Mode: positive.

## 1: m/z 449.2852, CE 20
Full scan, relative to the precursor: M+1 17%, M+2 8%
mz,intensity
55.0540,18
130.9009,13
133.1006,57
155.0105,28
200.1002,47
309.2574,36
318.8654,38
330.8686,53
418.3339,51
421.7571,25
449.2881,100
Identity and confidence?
By mass alone: 133.1006 C10H13+, 55.0540 C4H7+. Elutes at 927 s.

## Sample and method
Species: Homo sapiens
Acquired on: Bruker TIMS tof MS
Study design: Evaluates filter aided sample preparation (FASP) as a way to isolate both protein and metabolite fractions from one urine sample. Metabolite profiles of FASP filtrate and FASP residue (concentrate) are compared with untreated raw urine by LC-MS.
Run details: extract: FASP residue (concentrate); material: urine; chromatography: Reversed phase; Bruker Intensity Solo 1.8 C18-2 (2.1 × 100 mm 1.8 μm 90 Å)
Study: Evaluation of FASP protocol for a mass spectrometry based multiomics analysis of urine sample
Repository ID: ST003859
